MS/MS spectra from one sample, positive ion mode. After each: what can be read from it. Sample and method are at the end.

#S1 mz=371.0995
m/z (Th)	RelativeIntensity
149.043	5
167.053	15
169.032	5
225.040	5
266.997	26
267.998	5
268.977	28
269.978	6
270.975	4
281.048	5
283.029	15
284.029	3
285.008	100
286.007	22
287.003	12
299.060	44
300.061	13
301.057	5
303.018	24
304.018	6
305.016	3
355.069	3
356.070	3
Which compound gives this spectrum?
Reads as siloxane background ion. Estimated probability 0.95. Retention 557 s.

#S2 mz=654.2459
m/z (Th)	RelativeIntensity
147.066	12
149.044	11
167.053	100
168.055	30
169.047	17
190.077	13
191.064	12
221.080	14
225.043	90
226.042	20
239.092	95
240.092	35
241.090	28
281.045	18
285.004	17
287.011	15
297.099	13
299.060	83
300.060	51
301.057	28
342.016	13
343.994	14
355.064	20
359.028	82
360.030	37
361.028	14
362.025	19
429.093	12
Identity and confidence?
Reads as siloxane background ion. Estimated probability 0.95. Retention 557 s.

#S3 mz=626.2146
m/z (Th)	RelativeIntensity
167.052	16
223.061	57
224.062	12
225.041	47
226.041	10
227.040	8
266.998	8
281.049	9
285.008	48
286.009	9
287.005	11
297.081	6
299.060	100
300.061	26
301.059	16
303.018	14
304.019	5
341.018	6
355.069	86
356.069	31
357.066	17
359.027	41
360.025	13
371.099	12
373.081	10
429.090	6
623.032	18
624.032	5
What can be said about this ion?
Reads as siloxane background ion. Estimated probability 0.95. Retention 558 s.

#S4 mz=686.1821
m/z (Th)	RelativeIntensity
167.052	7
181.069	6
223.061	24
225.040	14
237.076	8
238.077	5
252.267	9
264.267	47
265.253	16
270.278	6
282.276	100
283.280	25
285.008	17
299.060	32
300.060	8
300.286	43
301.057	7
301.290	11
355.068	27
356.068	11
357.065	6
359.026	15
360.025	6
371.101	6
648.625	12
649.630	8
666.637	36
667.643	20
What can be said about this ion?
Reads as siloxane background ion. This scan alone may not settle the call. Estimated probability 0.93. Retention 558 s.

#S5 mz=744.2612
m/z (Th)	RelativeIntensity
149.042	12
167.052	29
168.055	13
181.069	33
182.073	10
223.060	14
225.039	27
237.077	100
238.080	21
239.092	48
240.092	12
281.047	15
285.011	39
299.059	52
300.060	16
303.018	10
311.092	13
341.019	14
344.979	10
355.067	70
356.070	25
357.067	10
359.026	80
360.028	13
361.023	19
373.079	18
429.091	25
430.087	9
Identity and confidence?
Reads as siloxane background ion. Estimated probability 0.95. Retention 559 s.

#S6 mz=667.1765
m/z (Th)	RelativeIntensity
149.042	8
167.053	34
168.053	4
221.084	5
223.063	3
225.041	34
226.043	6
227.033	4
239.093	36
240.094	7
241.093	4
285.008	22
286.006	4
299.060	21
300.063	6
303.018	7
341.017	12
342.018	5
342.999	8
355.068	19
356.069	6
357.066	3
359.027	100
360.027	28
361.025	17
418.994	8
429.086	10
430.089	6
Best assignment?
Reads as siloxane background ion. Estimated probability 0.95. Retention 559 s.

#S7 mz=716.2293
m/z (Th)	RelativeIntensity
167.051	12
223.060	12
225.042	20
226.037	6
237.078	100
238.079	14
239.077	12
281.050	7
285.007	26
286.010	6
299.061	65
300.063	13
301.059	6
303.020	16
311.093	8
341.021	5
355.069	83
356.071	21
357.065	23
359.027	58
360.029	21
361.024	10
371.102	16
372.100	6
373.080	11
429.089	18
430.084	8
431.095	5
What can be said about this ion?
Reads as siloxane background ion. Estimated probability 0.95. Retention 560 s.

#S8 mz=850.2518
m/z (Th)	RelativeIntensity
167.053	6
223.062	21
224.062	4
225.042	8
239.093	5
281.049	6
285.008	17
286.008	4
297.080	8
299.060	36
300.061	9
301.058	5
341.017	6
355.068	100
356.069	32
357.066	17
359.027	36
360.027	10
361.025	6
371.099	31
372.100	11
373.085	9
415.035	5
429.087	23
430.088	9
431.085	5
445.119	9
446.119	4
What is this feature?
Reads as siloxane background ion. Estimated probability 0.95. Retention 566 s.

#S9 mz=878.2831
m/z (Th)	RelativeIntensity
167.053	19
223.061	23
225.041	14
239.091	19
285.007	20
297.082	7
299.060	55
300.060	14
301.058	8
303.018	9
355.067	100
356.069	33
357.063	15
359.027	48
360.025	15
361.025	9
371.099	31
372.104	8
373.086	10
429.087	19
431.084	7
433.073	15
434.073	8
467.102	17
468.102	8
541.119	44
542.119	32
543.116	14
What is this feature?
Reads as siloxane background ion. Estimated probability 0.95. Retention 567 s.

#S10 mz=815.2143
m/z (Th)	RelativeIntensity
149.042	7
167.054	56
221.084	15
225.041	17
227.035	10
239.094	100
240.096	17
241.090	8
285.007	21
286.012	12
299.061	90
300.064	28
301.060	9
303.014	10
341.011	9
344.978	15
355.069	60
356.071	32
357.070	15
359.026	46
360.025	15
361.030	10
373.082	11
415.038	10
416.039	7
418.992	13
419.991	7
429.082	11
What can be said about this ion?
Reads as siloxane background ion. Estimated probability 0.95. Retention 569 s.

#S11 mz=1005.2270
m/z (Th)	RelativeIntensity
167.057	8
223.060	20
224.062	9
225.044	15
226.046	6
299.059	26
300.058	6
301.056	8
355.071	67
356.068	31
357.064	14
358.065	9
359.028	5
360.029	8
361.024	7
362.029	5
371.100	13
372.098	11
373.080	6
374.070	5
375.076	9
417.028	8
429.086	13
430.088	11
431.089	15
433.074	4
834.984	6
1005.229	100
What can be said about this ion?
Reads as siloxane background ion. Estimated probability 0.95. Retention 573 s.

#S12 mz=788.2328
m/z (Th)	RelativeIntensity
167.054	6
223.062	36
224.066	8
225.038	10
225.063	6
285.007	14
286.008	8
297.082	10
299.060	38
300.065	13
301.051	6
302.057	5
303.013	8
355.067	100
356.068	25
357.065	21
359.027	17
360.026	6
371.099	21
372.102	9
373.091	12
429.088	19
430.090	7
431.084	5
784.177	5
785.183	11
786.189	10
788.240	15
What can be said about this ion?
Reads as siloxane background ion. Estimated probability 0.95. Retention 583 s.

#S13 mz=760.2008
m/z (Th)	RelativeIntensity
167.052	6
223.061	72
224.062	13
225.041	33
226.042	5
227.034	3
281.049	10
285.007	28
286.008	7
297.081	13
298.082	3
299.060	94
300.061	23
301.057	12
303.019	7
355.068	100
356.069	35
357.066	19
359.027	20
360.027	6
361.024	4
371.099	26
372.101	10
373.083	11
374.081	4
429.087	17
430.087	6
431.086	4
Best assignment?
Reads as siloxane background ion. Estimated probability 0.95. Retention 583 s.

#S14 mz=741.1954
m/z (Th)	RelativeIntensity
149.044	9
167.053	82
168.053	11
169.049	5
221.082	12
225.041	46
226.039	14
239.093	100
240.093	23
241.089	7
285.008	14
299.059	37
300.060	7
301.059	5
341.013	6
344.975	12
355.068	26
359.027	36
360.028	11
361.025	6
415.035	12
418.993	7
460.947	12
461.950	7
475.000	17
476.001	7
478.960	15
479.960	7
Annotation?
Reads as siloxane background ion. Estimated probability 0.95. Retention 584 s.

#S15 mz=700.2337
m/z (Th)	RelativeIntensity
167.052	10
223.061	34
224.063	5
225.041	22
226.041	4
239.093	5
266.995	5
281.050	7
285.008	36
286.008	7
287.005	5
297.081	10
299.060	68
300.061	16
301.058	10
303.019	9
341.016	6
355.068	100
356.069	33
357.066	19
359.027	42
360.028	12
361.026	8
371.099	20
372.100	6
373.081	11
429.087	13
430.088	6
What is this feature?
Reads as siloxane background ion. Estimated probability 0.95. Retention 585 s.

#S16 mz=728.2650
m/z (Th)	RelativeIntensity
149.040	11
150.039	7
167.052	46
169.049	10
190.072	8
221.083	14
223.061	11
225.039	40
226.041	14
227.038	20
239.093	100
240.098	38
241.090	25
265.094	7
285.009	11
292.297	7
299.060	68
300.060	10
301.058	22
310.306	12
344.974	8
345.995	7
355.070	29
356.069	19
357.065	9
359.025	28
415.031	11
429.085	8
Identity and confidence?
Reads as siloxane background ion. Estimated probability 0.95. Retention 585 s.

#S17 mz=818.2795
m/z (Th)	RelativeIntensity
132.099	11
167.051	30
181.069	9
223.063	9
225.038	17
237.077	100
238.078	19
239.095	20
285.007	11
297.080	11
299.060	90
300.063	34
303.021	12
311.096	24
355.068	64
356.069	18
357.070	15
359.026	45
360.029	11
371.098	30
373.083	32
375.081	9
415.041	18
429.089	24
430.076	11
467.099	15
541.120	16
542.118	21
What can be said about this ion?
Reads as siloxane background ion. Estimated probability 0.95. Retention 586 s.

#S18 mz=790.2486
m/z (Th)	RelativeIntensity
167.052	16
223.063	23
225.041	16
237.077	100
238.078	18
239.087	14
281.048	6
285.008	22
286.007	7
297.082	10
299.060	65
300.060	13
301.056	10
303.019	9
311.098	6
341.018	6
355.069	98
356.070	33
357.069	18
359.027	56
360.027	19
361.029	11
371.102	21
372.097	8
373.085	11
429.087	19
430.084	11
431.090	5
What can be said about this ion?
Reads as siloxane background ion. Estimated probability 0.95. Retention 587 s.

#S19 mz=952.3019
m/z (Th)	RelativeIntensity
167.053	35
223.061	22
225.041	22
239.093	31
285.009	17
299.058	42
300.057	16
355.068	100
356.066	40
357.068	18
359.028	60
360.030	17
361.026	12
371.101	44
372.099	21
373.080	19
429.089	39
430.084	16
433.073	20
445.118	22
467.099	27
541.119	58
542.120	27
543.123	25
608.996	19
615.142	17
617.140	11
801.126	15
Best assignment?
Reads as siloxane background ion. This scan alone may not settle the call. Estimated probability 0.93. Retention 594 s.

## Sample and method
Instrument: maXis
Method: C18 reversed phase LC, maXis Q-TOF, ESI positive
Run type: blank
Data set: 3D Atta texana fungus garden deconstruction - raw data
